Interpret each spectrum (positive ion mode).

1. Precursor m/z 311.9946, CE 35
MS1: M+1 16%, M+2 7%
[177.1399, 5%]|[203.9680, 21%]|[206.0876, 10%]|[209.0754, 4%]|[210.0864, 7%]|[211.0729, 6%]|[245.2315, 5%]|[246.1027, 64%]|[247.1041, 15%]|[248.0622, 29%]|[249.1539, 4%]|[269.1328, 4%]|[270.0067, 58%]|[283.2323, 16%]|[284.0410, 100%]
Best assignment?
Reads as inorganic or metal-containing ion. A better scan would help confirm this. Confidence 0.78. Elutes at 2 s.

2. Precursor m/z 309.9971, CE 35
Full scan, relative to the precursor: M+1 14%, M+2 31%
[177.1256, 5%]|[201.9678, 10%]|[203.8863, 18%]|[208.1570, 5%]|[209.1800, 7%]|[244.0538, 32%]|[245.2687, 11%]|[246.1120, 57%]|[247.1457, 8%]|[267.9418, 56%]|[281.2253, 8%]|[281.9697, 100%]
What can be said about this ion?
Reads as inorganic or metal-containing ion. A better scan would help confirm this. Confidence 0.78. Elutes at 23 s.

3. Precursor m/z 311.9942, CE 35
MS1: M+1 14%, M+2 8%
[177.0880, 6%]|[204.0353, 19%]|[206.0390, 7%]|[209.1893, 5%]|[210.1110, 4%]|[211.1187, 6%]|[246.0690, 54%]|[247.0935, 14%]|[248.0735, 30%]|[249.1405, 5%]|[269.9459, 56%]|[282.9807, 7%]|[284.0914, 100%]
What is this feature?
Reads as inorganic or metal-containing ion. A better scan would help confirm this. Confidence 0.78. Elutes at 23 s.

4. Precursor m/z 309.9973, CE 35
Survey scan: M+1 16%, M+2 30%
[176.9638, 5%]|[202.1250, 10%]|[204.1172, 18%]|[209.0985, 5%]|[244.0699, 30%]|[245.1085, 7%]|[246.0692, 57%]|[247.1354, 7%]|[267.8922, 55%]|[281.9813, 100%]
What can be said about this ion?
Reads as inorganic or metal-containing ion. A better scan would help confirm this. Confidence 0.78. Elutes at 94 s.

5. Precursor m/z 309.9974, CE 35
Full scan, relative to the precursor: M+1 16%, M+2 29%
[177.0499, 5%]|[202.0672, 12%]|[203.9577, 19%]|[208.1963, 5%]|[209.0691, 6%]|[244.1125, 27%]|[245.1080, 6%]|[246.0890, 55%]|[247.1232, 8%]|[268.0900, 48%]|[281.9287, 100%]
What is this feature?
Reads as inorganic or metal-containing ion. A better scan would help confirm this. Confidence 0.78. Elutes at 147 s.

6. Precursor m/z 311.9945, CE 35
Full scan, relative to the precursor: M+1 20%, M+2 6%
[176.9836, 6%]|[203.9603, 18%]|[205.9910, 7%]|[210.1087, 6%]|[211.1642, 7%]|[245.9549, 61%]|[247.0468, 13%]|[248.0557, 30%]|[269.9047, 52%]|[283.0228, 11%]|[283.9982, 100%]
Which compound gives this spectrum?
Reads as inorganic or metal-containing ion. A better scan would help confirm this. Confidence 0.78. Elutes at 148 s.

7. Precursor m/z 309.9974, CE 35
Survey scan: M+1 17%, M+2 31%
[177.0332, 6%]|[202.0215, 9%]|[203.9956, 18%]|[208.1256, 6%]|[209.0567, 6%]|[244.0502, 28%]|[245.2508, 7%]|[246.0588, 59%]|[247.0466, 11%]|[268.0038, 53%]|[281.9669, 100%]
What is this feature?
Reads as inorganic or metal-containing ion. A better scan would help confirm this. Confidence 0.78. Elutes at 227 s.

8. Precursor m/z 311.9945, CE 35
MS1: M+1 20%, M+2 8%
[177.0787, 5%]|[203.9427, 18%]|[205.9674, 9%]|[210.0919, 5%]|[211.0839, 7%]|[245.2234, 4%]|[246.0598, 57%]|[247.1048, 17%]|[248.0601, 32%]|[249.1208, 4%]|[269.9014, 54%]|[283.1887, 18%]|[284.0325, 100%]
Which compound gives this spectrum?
Reads as inorganic or metal-containing ion. A better scan would help confirm this. Confidence 0.78. Elutes at 239 s.

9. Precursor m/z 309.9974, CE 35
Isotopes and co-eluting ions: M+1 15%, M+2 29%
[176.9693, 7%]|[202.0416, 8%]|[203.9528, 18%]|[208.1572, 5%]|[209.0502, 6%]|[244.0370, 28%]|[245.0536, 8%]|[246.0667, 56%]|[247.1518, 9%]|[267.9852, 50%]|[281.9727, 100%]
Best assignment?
Reads as inorganic or metal-containing ion. A better scan would help confirm this. Confidence 0.78. Elutes at 264 s.

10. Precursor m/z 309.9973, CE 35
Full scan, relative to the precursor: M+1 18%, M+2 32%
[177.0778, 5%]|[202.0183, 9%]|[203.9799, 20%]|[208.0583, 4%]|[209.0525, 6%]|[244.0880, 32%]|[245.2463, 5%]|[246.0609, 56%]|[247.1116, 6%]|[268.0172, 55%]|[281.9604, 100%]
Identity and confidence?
Reads as inorganic or metal-containing ion. A better scan would help confirm this. Confidence 0.78. Elutes at 287 s.

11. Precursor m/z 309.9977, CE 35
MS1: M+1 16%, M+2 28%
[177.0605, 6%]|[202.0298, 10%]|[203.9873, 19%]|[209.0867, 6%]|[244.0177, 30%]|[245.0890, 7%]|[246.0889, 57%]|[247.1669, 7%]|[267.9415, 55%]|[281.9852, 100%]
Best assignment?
Reads as inorganic or metal-containing ion. A better scan would help confirm this. Confidence 0.78. Elutes at 307 s.

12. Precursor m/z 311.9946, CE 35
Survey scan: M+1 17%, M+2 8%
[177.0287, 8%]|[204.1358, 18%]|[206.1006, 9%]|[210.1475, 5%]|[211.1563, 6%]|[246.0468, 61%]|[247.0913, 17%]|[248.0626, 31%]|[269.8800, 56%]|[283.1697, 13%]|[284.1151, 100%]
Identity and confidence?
Reads as inorganic or metal-containing ion. A better scan would help confirm this. Confidence 0.78. Elutes at 316 s.

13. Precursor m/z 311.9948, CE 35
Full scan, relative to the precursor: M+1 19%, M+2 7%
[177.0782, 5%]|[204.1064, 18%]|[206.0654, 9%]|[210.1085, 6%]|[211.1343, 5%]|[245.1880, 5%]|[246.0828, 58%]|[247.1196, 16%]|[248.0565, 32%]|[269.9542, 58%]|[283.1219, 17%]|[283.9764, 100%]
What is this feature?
Reads as inorganic or metal-containing ion. A better scan would help confirm this. Confidence 0.78. Elutes at 362 s.

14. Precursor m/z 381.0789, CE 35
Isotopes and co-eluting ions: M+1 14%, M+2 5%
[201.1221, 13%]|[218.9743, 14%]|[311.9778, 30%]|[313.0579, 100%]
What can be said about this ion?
Reads as inorganic or metal-containing ion. A better scan would help confirm this. Confidence 0.78. Elutes at 395 s.

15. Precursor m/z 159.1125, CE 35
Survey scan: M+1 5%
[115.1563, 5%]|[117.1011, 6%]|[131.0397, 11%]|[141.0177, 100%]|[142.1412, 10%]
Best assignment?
The ion is C7H15N2O2+. A better scan would help confirm this. Much of the strong signal is not assigned to this ion. Elutes at 423 s.

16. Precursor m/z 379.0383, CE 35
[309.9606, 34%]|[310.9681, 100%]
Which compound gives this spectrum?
Reads as inorganic or metal-containing ion. A better scan would help confirm this. Confidence 0.78. Elutes at 427 s.

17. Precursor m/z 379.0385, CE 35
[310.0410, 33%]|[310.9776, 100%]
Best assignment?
Reads as inorganic or metal-containing ion. A better scan would help confirm this. Confidence 0.78. Elutes at 428 s.

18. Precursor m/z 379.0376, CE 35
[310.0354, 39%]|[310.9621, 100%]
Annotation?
Reads as inorganic or metal-containing ion. A better scan would help confirm this. Confidence 0.78. Elutes at 430 s.

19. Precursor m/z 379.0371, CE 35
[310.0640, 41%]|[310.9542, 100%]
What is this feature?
Reads as inorganic or metal-containing ion. A better scan would help confirm this. Confidence 0.78. Elutes at 432 s.

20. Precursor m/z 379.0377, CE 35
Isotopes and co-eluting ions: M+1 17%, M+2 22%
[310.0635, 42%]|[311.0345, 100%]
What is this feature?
Reads as inorganic or metal-containing ion. A better scan would help confirm this. Confidence 0.78. Elutes at 433 s.

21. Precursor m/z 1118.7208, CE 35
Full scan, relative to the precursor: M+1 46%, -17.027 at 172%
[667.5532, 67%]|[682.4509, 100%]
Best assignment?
Best ion formula, uncertain: C60H96N9O11+. This ion alone may not settle the call. Confidence 0.78. Elutes at 434 s.

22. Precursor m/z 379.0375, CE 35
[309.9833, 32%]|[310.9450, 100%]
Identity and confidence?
Reads as inorganic or metal-containing ion. A better scan would help confirm this. Confidence 0.78. Elutes at 436 s.

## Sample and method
Study organism: Brassica oleracea var. capitata
MS platform: LTQ-FT (Thermo Fisher Scientific)
This injection: cultivar: Kanroku; tissue: leaf; organism: Brassica oleracea var. capitata
Project: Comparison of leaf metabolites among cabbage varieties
